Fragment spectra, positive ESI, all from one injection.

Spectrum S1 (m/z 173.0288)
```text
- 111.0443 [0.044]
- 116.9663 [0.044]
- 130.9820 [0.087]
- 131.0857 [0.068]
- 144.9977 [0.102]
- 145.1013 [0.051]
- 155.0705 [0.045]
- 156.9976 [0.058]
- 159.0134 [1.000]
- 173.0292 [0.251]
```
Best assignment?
Mass differences fit C2H4 to 144.9977. RT = 1114 s

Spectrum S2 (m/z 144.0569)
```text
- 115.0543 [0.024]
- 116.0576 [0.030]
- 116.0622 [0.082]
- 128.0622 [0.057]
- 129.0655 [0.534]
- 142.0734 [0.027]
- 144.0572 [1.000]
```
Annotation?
Mass differences fit CO to 116.0622. RT = 1128 s

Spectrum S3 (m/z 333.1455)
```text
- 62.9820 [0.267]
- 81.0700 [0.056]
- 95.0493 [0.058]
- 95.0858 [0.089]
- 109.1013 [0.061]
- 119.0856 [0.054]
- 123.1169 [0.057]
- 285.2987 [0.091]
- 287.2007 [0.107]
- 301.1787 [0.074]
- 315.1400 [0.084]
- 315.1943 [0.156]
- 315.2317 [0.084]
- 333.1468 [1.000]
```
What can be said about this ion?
Fragments with one fitting formula: 123.1169 C9H15+, 119.0856 C9H11+, 109.1013 C8H13+, 95.0858 C7H11+, 95.0493 C6H7O+, 81.0700 C6H9+. RT = 1115 s

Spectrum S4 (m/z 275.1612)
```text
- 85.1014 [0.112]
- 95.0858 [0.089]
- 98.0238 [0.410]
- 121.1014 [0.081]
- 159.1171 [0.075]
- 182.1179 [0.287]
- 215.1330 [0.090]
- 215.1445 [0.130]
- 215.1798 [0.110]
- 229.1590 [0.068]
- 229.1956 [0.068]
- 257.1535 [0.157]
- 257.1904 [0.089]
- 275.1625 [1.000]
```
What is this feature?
The ion is C15H24NaO3+. Another ion of the same compound would help confirm this. RT = 1115 s

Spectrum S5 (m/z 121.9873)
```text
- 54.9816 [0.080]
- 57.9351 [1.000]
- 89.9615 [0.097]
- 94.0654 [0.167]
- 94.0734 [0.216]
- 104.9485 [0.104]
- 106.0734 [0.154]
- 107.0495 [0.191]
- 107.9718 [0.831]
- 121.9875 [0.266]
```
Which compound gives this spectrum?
Reads as inorganic or metal-containing ion. This scan alone may not settle the call. RT = 1118 s

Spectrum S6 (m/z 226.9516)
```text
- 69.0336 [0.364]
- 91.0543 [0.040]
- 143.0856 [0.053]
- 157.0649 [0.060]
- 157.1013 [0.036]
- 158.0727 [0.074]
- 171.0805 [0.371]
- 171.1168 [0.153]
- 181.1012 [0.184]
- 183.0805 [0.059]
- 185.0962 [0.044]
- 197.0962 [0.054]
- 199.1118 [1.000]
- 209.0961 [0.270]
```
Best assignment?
Reads as salt cluster ion (C3HO4F3Na3+). This scan alone may not settle the call. RT = 1124 s

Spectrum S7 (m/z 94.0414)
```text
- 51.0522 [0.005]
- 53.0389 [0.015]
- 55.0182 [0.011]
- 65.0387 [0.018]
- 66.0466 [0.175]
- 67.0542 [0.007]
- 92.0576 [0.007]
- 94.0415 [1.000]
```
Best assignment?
Mass differences fit CO to 66.0466. Fragments with one fitting formula: 65.0387 C5H5+, 55.0182 C3H3O+, 53.0389 C4H5+. RT = 1121 s

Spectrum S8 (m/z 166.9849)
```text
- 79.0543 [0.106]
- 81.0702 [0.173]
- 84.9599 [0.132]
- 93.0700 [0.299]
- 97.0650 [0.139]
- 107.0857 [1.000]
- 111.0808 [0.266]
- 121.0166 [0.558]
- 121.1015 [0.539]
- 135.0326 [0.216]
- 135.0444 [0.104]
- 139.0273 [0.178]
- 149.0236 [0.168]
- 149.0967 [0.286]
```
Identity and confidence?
Reads as inorganic or metal-containing ion. This scan alone may not settle the call. RT = 1113 s

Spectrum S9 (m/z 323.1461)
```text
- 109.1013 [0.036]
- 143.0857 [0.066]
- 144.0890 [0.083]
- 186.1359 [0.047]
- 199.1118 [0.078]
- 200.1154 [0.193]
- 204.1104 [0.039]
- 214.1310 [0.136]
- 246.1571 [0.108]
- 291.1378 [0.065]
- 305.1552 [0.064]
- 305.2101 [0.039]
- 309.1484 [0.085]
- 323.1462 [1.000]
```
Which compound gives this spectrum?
Ion formula probably C15H24NaO6+. This scan alone may not settle the call. RT = 1116 s

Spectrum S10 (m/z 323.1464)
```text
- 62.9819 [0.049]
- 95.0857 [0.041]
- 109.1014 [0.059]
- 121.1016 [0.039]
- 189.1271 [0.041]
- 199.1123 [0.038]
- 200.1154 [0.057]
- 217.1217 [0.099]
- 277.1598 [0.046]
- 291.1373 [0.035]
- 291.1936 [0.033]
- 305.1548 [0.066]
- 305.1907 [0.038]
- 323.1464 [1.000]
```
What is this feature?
Ion C15H24NaO6+, likely [M+Na]+ of C15H24O6; structure open. RT = 1128 s.
Peak assignments: 323.1464: precursor | 217.1217: C14H17O2+ | 199.1123: C14H15O+ | 189.1271: C13H17O+ | 121.1016: C9H13+ | 109.1014: C8H13+ | 95.0857: C7H11+

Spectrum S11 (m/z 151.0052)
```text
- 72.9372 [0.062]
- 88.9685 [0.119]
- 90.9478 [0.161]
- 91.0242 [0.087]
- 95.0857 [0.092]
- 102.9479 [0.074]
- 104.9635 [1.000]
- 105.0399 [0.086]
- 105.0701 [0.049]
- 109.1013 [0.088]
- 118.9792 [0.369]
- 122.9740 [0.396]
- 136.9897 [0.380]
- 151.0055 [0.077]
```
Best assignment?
Reads as iron adduct ion (FeC3H11O3+). RT = 1113 s

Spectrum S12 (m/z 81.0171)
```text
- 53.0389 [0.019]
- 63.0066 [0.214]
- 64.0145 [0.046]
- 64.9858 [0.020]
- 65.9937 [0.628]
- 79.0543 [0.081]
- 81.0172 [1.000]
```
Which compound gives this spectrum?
Mass differences fit H2O to 63.0066. RT = 1120 s

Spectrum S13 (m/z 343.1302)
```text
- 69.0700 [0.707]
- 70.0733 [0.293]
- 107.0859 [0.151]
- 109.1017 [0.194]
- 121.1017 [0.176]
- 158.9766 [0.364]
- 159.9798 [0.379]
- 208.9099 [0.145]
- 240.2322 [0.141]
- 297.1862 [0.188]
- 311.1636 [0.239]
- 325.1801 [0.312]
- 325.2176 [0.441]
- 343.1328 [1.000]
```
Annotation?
Ion formula probably C18H24KO4+. Another ion of the same compound would help confirm this. RT = 1123 s

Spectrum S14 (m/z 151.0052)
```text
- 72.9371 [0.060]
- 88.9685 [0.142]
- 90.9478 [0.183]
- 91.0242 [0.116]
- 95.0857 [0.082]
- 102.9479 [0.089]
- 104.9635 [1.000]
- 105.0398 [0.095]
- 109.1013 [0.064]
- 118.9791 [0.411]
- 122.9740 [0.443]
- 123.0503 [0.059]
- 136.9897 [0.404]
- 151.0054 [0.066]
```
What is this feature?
Reads as iron adduct ion (FeC3H11O3+). RT = 1125 s

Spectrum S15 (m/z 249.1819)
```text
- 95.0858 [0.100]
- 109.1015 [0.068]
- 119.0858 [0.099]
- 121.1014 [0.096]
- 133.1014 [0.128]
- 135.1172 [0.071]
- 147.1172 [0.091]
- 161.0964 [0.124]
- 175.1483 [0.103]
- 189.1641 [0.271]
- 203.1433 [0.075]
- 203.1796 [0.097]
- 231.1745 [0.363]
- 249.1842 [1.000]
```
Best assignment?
Fragments with one fitting formula: 109.1015 C8H13+, 95.0858 C7H11+. RT = 1117 s

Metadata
Instrument: Q Exactive HF
Method: LC-HRMS Q Exactive HF, positive mode
Setting: river, Luxembourg monitoring
Material: river surface water
Extract: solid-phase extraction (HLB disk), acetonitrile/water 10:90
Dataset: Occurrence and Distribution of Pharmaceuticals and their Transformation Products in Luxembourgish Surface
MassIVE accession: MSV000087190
